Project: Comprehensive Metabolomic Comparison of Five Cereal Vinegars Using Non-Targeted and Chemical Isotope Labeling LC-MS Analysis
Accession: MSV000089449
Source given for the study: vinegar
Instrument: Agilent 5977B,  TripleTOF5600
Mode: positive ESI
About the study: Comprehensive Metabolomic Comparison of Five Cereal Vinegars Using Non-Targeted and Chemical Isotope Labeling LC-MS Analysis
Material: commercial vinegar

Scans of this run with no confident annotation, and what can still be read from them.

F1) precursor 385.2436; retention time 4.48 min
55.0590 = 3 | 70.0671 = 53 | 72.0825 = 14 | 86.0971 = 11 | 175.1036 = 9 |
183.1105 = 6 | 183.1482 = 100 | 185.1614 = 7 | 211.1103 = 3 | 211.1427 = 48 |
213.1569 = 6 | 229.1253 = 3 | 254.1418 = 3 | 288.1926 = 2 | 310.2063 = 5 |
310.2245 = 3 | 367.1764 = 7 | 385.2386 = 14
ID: Tentative composition C18H33N4O5+. This spectrum alone may not be enough to confirm it.

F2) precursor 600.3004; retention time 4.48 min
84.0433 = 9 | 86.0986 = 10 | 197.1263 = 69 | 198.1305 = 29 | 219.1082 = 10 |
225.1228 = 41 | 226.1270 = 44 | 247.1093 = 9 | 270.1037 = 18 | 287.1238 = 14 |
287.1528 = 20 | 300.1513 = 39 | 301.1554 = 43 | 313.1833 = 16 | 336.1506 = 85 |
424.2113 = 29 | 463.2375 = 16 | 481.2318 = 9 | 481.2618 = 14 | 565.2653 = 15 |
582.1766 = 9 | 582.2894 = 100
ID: Mass differences fit H2O to 582.2894, H2O + NH3 to 565.2653.

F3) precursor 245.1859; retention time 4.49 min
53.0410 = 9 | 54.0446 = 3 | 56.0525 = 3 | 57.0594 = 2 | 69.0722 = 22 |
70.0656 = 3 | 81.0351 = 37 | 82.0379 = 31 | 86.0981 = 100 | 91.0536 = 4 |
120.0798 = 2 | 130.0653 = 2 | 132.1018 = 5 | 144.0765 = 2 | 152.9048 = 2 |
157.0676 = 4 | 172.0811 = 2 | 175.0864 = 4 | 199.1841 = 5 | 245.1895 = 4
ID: Tentative composition C12H25N2O3+. This spectrum alone may not be enough to confirm it. Some main peaks are unassigned, so the spectrum may be mixed.

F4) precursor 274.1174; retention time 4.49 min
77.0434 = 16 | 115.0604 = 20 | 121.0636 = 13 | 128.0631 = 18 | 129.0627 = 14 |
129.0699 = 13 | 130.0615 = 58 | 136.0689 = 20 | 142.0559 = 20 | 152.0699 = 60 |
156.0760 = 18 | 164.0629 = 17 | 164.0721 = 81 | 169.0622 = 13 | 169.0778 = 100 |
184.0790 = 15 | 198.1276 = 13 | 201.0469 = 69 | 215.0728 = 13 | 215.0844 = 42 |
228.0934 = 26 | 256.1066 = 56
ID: Mass differences fit H2O to 256.1066. Low-mass fragments fit 129.0699 C10H9+.

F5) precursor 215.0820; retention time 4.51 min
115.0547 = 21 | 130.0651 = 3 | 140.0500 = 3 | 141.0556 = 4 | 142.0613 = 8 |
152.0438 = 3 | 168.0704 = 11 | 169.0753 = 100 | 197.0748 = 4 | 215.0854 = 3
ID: Tentative composition C12H11N2O2+. This spectrum alone may not be enough to confirm it. (p = 0.72)

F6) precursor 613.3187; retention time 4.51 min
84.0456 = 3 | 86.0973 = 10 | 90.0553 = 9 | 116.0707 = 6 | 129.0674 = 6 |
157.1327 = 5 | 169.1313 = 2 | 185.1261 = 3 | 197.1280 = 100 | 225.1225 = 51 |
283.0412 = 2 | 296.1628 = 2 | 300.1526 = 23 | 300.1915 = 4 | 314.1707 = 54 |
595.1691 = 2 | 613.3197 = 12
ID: Low-mass fragments fit 116.0707 C5H10NO2+, 90.0553 C3H8NO2+, 86.0973 C5H12N+.

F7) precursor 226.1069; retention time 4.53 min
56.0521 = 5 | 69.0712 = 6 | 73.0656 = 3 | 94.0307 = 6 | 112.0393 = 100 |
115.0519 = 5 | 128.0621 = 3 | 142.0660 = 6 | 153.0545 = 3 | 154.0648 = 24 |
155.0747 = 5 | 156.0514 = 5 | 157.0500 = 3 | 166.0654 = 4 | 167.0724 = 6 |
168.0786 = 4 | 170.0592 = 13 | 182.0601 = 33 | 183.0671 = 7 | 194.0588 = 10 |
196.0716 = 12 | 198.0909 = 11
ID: Tentative composition C11H16NO4+. This spectrum alone may not be enough to confirm it. (p = 0.77)

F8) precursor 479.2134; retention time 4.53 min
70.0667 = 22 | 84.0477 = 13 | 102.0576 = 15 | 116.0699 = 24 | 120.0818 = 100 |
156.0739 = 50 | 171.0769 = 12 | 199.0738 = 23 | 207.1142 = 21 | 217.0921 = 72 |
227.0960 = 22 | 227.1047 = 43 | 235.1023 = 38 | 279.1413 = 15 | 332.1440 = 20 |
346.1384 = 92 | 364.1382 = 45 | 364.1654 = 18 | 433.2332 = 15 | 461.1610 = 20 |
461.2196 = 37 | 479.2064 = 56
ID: Low-mass fragments fit 120.0818 C8H10N+, 116.0699 C5H10NO2+. Possible markers: 120.0818 (phenylalanine immonium).

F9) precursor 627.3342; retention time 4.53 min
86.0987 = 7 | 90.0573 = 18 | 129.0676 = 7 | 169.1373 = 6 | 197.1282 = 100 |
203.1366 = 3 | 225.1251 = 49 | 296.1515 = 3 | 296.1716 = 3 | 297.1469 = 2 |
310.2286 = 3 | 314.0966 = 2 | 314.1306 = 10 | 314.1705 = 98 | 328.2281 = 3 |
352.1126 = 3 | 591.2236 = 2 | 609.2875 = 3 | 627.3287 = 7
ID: Tentative composition C28H47N6O10+. This ion alone may not settle the call. (p = 0.85)

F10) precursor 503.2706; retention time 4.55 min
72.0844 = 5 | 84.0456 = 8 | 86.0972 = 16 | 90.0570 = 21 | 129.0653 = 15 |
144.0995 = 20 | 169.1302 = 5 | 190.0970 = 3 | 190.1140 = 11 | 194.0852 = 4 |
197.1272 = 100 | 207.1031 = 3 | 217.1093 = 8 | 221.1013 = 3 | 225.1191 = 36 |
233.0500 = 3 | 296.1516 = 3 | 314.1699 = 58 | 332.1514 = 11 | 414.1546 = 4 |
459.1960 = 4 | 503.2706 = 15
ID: Low-mass fragments fit 86.0972 C5H12N+, 84.0456 C4H6NO+. Possible markers: 86.0972 (leucine or isoleucine immonium).

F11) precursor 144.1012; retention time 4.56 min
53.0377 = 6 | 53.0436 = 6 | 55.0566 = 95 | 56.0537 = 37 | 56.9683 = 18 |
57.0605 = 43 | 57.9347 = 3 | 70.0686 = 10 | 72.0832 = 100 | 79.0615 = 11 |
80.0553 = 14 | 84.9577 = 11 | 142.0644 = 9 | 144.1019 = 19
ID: Ion formula C7H14NO2+; adduct and structure open. Some main peaks are unassigned, so the spectrum may be mixed.

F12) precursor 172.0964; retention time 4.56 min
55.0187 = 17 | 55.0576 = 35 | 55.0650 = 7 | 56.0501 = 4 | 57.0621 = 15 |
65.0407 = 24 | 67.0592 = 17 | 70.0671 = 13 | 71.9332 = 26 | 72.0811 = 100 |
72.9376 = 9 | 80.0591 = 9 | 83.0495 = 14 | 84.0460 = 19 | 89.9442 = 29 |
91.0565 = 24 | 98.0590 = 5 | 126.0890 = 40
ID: C8H14NO3+; most likely C8H13NO3 as [M+H]+. No structure assigned. Some main peaks are unassigned, so the spectrum may be mixed.

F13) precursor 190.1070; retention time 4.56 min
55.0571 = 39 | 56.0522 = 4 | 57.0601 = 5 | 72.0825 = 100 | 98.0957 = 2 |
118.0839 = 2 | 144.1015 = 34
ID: Mass differences fit CH2O2 to 144.1015. Ion formula C8H16NO4+; adduct and structure open. This ion alone may not settle the call. Some main peaks are unassigned, so the spectrum may be mixed.

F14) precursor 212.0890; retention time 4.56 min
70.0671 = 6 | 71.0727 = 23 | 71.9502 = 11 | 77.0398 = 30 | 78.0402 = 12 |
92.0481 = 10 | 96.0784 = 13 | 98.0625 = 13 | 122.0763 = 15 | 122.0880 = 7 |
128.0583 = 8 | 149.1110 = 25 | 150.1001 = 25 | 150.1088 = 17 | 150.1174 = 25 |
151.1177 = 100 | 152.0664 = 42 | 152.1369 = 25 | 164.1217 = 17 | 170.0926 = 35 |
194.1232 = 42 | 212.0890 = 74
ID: Ion formula C8H15NNaO4+; adduct and structure open. This ion alone may not settle the call.

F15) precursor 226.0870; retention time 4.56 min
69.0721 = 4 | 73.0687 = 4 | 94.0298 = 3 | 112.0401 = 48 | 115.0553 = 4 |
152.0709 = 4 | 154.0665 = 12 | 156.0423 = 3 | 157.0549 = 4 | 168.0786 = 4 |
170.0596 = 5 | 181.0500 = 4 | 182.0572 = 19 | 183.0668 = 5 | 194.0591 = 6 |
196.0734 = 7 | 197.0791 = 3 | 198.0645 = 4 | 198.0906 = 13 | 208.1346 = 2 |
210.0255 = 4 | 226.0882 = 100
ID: C14H12NO2+; most likely C14H11NO2 as [M+H]+. No structure assigned. (p = 0.73).
Structure candidates for C14H11NO2 [M+H]+, most likely first: Murrayanine, COc1cc(C=O)cc2c1[nH]c1ccccc12: 20%; 6-methoxy-9H-carbazole-3-carbaldehyde, COc1ccc2[nH]c3ccc(C=O)cc3c2c1: 8%; Mukolidine, COc1cccc2c1[nH]c1ccc(C=O)cc12: 3%; Clauszoline-K, COc1ccc2c(c1)[nH]c1ccc(C=O)cc12: 3%; other: 66%

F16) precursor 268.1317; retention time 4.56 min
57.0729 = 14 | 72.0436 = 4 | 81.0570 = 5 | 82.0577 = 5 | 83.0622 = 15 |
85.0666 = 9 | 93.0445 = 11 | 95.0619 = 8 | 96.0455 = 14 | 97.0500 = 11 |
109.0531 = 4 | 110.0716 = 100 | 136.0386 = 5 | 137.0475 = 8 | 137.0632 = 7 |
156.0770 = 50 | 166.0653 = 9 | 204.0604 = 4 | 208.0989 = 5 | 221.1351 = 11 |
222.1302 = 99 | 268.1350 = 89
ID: Low-mass fragments fit 97.0500 C3H5N4+, 96.0455 C5H6NO+, 93.0445 C5H5N2+.

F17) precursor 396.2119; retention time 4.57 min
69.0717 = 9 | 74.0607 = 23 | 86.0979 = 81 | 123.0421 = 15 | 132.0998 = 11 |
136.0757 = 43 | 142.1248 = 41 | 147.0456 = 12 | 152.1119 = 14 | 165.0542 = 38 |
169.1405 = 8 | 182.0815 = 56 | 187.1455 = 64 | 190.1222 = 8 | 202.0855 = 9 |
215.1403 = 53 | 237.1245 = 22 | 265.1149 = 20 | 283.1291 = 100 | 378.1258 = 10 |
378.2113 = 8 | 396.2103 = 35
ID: Tentatively Ile-Thr-Tyr, CCC(C)C(N)C(=O)NC(C(=O)NC(Cc1ccc(O)cc1)C(=O)O)C(C)O or a related isomer (C19H29N3O6, [M+H]+). Likely class: Polypeptides. (p = 0.52).
Structure candidates for C19H29N3O6 [M+H]+, most likely first: Ile-Thr-Tyr, CCC(C)C(N)C(=O)NC(C(=O)NC(Cc1ccc(O)cc1)C(=O)O)C(C)O: 8%; Leu-Thr-Tyr, CC(C)CC(N)C(=O)NC(C(=O)NC(Cc1ccc(O)cc1)C(=O)O)C(C)O: 6%; other: 86%

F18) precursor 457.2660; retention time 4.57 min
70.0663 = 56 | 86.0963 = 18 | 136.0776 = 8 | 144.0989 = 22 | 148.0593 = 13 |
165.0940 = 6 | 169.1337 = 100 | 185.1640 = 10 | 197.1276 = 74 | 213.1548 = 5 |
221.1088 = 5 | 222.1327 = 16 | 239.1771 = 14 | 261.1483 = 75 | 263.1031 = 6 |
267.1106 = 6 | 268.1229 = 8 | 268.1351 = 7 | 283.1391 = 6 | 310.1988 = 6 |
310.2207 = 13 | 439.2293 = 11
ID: Low-mass fragments fit 86.0963 C5H12N+, 70.0663 C4H8N+. Possible markers: 86.0963 (leucine or isoleucine immonium), 70.0663 (proline immonium).

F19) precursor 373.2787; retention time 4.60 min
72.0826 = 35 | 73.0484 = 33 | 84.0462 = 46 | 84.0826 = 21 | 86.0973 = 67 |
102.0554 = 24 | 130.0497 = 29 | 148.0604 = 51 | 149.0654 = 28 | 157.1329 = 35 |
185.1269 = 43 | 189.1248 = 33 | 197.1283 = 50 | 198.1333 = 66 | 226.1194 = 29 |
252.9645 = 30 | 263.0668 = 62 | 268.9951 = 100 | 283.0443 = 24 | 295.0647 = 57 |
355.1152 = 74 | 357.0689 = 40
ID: Low-mass fragments fit 130.0497 C5H8NO3+, 102.0554 C4H8NO2+, 86.0973 C5H12N+. Possible markers: 86.0973 (leucine or isoleucine immonium).

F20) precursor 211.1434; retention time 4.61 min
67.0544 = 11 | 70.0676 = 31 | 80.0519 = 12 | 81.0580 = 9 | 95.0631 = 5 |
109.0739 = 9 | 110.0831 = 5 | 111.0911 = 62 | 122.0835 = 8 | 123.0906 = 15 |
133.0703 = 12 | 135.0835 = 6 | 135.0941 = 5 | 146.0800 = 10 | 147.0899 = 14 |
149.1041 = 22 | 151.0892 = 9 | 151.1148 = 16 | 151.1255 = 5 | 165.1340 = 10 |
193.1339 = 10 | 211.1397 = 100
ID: Mass differences fit H2O to 193.1339. Low-mass fragments fit 67.0544 C5H7+.

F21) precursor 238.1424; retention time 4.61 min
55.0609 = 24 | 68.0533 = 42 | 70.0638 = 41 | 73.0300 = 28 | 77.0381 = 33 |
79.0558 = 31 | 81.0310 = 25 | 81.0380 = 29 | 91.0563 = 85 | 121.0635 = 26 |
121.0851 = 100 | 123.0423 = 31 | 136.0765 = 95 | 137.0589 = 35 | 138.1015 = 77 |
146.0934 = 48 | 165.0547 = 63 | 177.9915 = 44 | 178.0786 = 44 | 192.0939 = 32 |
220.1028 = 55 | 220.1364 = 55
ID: Low-mass fragments fit 121.0851 C5H13O3+, 77.0381 C6H5+.

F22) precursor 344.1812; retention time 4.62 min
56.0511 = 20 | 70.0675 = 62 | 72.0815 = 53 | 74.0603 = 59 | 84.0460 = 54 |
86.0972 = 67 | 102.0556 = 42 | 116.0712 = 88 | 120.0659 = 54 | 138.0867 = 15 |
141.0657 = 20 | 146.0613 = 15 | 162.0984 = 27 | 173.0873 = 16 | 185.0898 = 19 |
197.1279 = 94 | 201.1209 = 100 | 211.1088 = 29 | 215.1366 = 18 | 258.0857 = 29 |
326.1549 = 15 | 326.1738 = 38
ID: C15H26N3O6+; most likely C15H25N3O6 as [M+H]+. No structure assigned. (p = 0.81).
Structure candidates for C15H25N3O6 [M+H]+, most likely first: Glu-Val-Pro, CC(C)C(NC(=O)C(N)CCC(=O)O)C(=O)N1CCCC1C(=O)O: 29%; Val-Glu-Pro, CC(C)C(N)C(=O)NC(CCC(=O)O)C(=O)N1CCCC1C(=O)O: 10%; other: 61%
